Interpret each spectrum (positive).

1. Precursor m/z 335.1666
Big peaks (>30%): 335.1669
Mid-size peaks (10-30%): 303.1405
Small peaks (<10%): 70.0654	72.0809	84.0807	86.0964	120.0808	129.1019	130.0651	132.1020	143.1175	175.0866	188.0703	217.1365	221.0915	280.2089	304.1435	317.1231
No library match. No formula scored well. Neutral losses: CH4O to 303.1405. Low-mass fragments fit 132.1020 C6H14NO2+, 130.0651 C9H8N+, 120.0808 C8H10N+, 86.0964 C5H12N+, 84.0807 C5H10N+, 72.0809 C4H10N+, 70.0654 C4H8N+. Often a marker: 86.0964 (leucine or isoleucine immonium); isomers are possible. RT = 1.7 min

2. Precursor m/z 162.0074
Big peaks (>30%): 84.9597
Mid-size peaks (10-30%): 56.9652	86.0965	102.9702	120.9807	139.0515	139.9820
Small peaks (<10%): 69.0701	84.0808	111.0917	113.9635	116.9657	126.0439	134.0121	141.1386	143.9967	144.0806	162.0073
Likely metal adduct ion. Estimated probability 0.64. RT = 1.7 min

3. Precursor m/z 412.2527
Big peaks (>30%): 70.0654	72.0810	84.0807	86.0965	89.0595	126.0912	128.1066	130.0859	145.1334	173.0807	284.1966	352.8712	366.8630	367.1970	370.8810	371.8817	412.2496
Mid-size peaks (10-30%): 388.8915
Best ion formula, uncertain: C18H38NO9+. This ion alone may not settle the call. Estimated probability 0.72. RT = 1.8 min.
Assigned peaks: 412.2496 = C18H38NO9+ precursor; 367.1970 = C16H31O9+; 173.0807 = C8H13O4+; 130.0859 = C6H12NO2+; 128.1066 = C7H14NO+; 126.0912 = C7H12NO+; 89.0595 = C4H9O2+; 86.0965 = C5H12N+; 84.0807 = C5H10N+; 72.0810 = C4H10N+; 70.0654 = C4H8N+

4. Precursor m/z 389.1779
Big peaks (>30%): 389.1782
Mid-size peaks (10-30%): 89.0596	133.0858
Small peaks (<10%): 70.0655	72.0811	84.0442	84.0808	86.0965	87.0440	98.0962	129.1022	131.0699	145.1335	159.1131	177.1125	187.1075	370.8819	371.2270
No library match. No formula scored well. Low-mass fragments fit 159.1131 C7H15N2O2+, 145.1335 C7H17N2O+, 129.1022 C6H13N2O+, 98.0962 C6H12N+, 89.0596 C4H9O2+, 87.0440 C4H7O2+, 86.0965 C5H12N+, 84.0808 C5H10N+, 84.0442 C4H6NO+, 72.0811 C4H10N+, 70.0655 C4H8N+. Often a marker: 89.0596 (polyethylene glycol unit), 86.0965 (leucine or isoleucine immonium), 84.0808 (lysine or pipecolate immonium); isomers are possible. RT = 1.7 min

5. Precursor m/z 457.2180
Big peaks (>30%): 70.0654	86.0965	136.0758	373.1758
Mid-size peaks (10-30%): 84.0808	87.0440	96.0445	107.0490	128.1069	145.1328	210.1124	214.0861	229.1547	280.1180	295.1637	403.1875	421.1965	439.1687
Likely formula C21H32N2O9 ([M+H]+, ion C21H33N2O9+). Estimated probability 0.89. RT = 1.7 min.
Assigned peaks: 421.1965 = C21H29N2O7+; 403.1875 = C21H27N2O6+; 373.1758 = C20H25N2O5+; 295.1637 = C15H23N2O4+; 280.1180 = C14H18NO5+; 229.1547 = C11H21N2O3+; 214.0861 = C13H12NO2+; 210.1124 = C11H16NO3+; 145.1328 = C7H17N2O+; 136.0758 = C8H10NO+; 128.1069 = C7H14NO+; 107.0490 = C7H7O+; 96.0445 = C5H6NO+; 87.0440 = C4H7O2+; 86.0965 = C5H12N+; 84.0808 = C5H10N+; 70.0654 = C4H8N+

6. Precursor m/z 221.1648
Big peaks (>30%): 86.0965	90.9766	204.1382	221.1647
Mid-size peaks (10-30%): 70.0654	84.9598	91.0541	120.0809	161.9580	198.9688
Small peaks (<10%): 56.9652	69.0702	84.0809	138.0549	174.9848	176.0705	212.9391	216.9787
Likely formula C13H20N2O ([M+H]+, ion C13H21N2O+). Class: Benzene and substituted derivatives. Estimated probability 0.93. RT = 1.8 min.
Assigned peaks: 221.1647 = C13H21N2O+ precursor; 204.1382 = C13H18NO+; 120.0809 = C8H10N+; 91.0541 = C7H7+; 86.0965 = C5H12N+; 84.0809 = C5H10N+; 70.0654 = C4H8N+; 69.0702 = C5H9+
Ranked candidates for C13H20N2O [M+H]+: 0.22 N-(5-aminopentyl)-2-phenylacetamide, NCCCCCNC(=O)Cc1ccccc1 (in silico); 0.78 none of these

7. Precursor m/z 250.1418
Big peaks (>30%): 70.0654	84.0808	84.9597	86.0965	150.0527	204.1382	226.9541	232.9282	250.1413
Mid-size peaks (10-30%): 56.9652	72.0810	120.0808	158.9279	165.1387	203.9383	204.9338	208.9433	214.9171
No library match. No formula scored well. Low-mass fragments fit 86.0965 C5H12N+, 84.0808 C5H10N+, 72.0810 C4H10N+, 70.0654 C4H8N+. Often a marker: 86.0965 (leucine or isoleucine immonium), 84.0808 (lysine or pipecolate immonium), 70.0654 (proline immonium); isomers are possible. RT = 1.8 min

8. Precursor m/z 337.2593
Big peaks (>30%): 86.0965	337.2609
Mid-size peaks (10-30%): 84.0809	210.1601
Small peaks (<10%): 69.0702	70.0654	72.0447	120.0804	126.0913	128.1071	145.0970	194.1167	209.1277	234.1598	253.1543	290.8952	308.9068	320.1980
Best ion formula, uncertain: C18H33N4O2+. Estimated probability 0.75. RT = 1.6 min.
Assigned peaks: 337.2609 = C18H33N4O2+ precursor; 234.1598 = C13H20N3O+; 210.1601 = C11H20N3O+; 209.1277 = C11H17N2O2+; 194.1167 = C11H16NO2+; 145.0970 = C6H13N2O2+; 128.1071 = C7H14NO+; 126.0913 = C7H12NO+; 120.0804 = C8H10N+; 86.0965 = C5H12N+; 84.0809 = C5H10N+; 72.0447 = C3H6NO+; 70.0654 = C4H8N+; 69.0702 = C5H9+

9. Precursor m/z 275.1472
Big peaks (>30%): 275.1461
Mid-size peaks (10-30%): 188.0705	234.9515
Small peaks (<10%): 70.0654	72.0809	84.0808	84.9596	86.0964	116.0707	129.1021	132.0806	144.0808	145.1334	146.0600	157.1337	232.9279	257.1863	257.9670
Best ion formula, uncertain: C16H20NO3+. The selected precursor is its M+1 isotope peak. Estimated probability 0.52. RT = 1.8 min

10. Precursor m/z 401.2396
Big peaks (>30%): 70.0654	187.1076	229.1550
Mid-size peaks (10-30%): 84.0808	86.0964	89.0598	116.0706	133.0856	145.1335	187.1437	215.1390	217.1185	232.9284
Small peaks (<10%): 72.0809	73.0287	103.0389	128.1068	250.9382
Likely formula C18H32N4O6 ([M+H]+, ion C18H33N4O6+). A better scan would help confirm this. Estimated probability 0.83. RT = 1.7 min.
Assigned peaks: 229.1550 = C11H21N2O3+; 217.1185 = C9H17N2O4+; 215.1390 = C10H19N2O3+; 187.1437 = C9H19N2O2+; 187.1076 = C8H15N2O3+; 145.1335 = C7H17N2O+; 128.1068 = C7H14NO+; 116.0706 = C5H10NO2+; 103.0389 = C4H7O3+; 89.0598 = C4H9O2+; 86.0964 = C5H12N+; 84.0808 = C5H10N+; 73.0287 = C3H5O2+; 72.0809 = C4H10N+; 70.0654 = C4H8N+

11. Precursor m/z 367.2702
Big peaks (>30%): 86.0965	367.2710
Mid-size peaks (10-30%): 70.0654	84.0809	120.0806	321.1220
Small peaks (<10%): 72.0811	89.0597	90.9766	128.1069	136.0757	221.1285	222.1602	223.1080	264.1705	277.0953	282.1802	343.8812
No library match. No formula scored well. Low-mass fragments fit 136.0757 C8H10NO+, 128.1069 C7H14NO+, 120.0806 C8H10N+, 89.0597 C4H9O2+, 86.0965 C5H12N+, 84.0809 C5H10N+, 72.0811 C4H10N+, 70.0654 C4H8N+. Often a marker: 120.0806 (phenylalanine immonium), 89.0597 (polyethylene glycol unit), 86.0965 (leucine or isoleucine immonium); isomers are possible. RT = 1.7 min

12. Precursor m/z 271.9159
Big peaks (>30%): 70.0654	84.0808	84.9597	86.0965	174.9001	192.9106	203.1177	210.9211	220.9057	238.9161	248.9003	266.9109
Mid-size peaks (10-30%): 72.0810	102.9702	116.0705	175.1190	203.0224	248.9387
Likely inorganic or metal-containing ion. Estimated probability 0.80. RT = 1.7 min

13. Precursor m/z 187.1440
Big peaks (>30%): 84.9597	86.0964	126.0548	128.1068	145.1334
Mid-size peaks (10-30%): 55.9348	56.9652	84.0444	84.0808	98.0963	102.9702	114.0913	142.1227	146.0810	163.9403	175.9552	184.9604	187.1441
Likely N-(5-acetamidopentyl)acetamide, CC(=O)NCCCCCNC(C)=O (C9H18N2O2, [M+H]+). Estimated probability 0.75. RT = 1.8 min.
Assigned peaks: 187.1441 = C9H19N2O2+ precursor; 145.1334 = C7H17N2O+; 142.1227 = C8H16NO+; 128.1068 = C7H14NO+ (piece *CCCCCNC(C)=O); 114.0913 = C6H12NO+ (piece *CCCCNC(C)=O); 98.0963 = C6H12N+; 86.0964 = C5H12N+; 84.0808 = C5H10N+; 84.0444 = C4H6NO+
Ranked candidates for C9H18N2O2 [M+H]+: 0.75 N-(5-acetamidopentyl)acetamide, CC(=O)NCCCCCNC(C)=O; 0.25 none of these

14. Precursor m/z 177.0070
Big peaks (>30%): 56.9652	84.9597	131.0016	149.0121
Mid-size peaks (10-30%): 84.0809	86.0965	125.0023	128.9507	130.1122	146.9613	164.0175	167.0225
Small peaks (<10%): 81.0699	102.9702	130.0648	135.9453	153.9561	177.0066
Probably not a sample metabolite as such: calcium adduct ion, CaC4H9O5+. Estimated probability 0.91. RT = 1.7 min

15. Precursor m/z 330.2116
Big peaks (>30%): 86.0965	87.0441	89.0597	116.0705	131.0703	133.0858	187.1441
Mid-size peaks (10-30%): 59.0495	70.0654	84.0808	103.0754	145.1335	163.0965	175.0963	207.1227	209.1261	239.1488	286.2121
Best ion formula, uncertain: C13H32NO8+. This ion alone may not settle the call. Estimated probability 0.85. RT = 1.8 min.
Assigned peaks: 239.1488 = C10H23O6+; 175.0963 = C8H15O4+; 163.0965 = C7H15O4+; 131.0703 = C6H11O3+; 116.0705 = C5H10NO2+; 103.0754 = C5H11O2+; 89.0597 = C4H9O2+; 87.0441 = C4H7O2+; 86.0965 = C5H12N+; 84.0808 = C5H10N+; 70.0654 = C4H8N+; 59.0495 = C3H7O+

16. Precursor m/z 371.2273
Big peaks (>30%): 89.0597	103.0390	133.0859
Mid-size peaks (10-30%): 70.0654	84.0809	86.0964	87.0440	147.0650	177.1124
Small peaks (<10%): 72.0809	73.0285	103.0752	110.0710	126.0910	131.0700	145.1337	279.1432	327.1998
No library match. No formula scored well. Low-mass fragments fit 145.1337 C7H17N2O+, 110.0710 C5H8N3+, 103.0390 C4H7O3+, 89.0597 C4H9O2+, 87.0440 C4H7O2+, 86.0964 C5H12N+, 84.0809 C5H10N+, 73.0285 C3H5O2+, 70.0654 C4H8N+. Often a marker: 89.0597 (polyethylene glycol unit), 86.0964 (leucine or isoleucine immonium), 70.0654 (proline immonium); isomers are possible. RT = 1.8 min

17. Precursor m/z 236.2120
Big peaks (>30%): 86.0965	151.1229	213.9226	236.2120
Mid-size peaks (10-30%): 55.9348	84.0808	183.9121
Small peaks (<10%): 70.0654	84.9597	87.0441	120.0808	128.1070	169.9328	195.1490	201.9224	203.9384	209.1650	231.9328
Composition C14H26N3+; not identified further. A better scan would help confirm this. RT = 1.7 min

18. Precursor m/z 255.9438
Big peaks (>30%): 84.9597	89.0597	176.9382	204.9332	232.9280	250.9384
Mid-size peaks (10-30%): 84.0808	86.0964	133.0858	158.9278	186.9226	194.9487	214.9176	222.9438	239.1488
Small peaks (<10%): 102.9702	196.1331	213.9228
Likely inorganic or metal-containing ion. Estimated probability 0.80. RT = 1.8 min

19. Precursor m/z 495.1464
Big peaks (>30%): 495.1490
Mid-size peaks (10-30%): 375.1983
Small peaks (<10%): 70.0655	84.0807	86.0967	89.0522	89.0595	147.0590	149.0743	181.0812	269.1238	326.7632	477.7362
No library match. No formula scored well. Low-mass fragments fit 89.0595 C4H9O2+, 86.0967 C5H12N+, 84.0807 C5H10N+, 70.0655 C4H8N+. Often a marker: 89.0595 (polyethylene glycol unit), 86.0967 (leucine or isoleucine immonium), 84.0807 (lysine or pipecolate immonium); isomers are possible. RT = 1.7 min

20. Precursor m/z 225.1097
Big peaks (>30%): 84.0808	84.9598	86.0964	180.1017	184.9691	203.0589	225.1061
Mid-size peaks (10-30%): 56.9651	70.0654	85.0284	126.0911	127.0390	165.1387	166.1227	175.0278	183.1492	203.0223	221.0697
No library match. No formula scored well. Low-mass fragments fit 86.0964 C5H12N+, 85.0284 C4H5O2+, 84.0808 C5H10N+, 70.0654 C4H8N+. Often a marker: 86.0964 (leucine or isoleucine immonium), 84.0808 (lysine or pipecolate immonium), 70.0654 (proline immonium); isomers are possible. RT = 1.7 min

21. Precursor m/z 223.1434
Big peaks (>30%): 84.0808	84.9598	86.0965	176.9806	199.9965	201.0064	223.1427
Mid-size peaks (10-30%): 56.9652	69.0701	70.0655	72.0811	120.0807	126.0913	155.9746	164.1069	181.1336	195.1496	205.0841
Best ion formula, uncertain: C12H19N2O2+. A better scan would help confirm this. Estimated probability 0.81. RT = 1.7 min.
Assigned peaks: 223.1427 = C12H19N2O2+ precursor; 195.1496 = C11H19N2O+; 181.1336 = C10H17N2O+; 164.1069 = C10H14NO+; 126.0913 = C7H12NO+; 120.0807 = C8H10N+; 86.0965 = C5H12N+; 84.0808 = C5H10N+; 72.0811 = C4H10N+; 70.0655 = C4H8N+; 69.0701 = C5H9+

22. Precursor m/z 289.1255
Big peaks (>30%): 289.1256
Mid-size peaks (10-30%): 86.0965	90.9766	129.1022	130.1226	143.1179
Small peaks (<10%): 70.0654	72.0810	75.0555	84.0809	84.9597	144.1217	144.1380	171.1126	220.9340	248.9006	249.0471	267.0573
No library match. No formula scored well. Low-mass fragments fit 143.1179 C7H15N2O+, 130.1226 C7H16NO+, 129.1022 C6H13N2O+, 86.0965 C5H12N+, 84.0809 C5H10N+, 75.0555 C2H7N2O+, 72.0810 C4H10N+, 70.0654 C4H8N+. Often a marker: 86.0965 (leucine or isoleucine immonium), 84.0809 (lysine or pipecolate immonium), 70.0654 (proline immonium); isomers are possible. RT = 1.8 min

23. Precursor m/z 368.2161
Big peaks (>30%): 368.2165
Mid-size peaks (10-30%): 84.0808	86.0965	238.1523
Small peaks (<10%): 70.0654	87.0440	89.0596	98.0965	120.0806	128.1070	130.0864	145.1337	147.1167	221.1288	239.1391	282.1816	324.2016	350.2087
Best ion formula, uncertain: C16H31N3NaO5+. A better scan would help confirm this. Estimated probability 0.77. RT = 1.8 min.
Assigned peaks: 368.2165 = C16H31N3NaO5+ precursor; 282.1816 = C14H24N3O3+; 239.1391 = C12H19N2O3+; 238.1523 = C10H21N3NaO2+; 147.1167 = C11H15+; 145.1337 = C7H17N2O+; 130.0864 = C6H12NO2+; 128.1070 = C7H14NO+; 120.0806 = C8H10N+; 98.0965 = C6H12N+; 89.0596 = C4H9O2+; 87.0440 = C4H7O2+; 86.0965 = C5H12N+; 84.0808 = C5H10N+; 70.0654 = C4H8N+

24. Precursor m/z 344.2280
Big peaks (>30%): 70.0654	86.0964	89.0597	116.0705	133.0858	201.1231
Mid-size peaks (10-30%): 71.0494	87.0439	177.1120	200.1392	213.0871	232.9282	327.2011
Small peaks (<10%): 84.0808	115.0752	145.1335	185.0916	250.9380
Best ion formula, uncertain: C14H34NO8+. Estimated probability 0.82. RT = 1.7 min.
Assigned peaks: 327.2011 = C14H31O8+; 177.1120 = C8H17O4+; 115.0752 = C6H11O2+; 89.0597 = C4H9O2+; 87.0439 = C4H7O2+; 71.0494 = C4H7O+

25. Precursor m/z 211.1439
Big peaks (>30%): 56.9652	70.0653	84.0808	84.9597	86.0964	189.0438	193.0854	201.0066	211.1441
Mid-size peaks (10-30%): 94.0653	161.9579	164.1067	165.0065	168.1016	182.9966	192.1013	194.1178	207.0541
Likely formula C11H15NO2 ([M+NH4]+, ion C11H19N2O2+). Estimated probability 0.72. RT = 1.7 min.
Assigned peaks: 211.1441 = C11H19N2O2+ precursor; 194.1178 = C11H16NO2+; 168.1016 = C9H14NO2+; 164.1067 = C10H14NO+; 94.0653 = C6H8N+; 86.0964 = C5H12N+; 84.0808 = C5H10N+; 70.0653 = C4H8N+
Ranked candidates: 0.08 Cyclo(proline-leucine), CC(C)CC1NC(=O)C2CCCN2C1=O as [M+H]+; 0.03 1-(furan-2-yl)-2-piperidin-1-ylethanone, O=C(CN1CCCCC1)c1ccco1 as [M+NH4]+; 0.89 none of these

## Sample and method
Sample origin: Homo sapiens
Acquired on: Q Exactive
Study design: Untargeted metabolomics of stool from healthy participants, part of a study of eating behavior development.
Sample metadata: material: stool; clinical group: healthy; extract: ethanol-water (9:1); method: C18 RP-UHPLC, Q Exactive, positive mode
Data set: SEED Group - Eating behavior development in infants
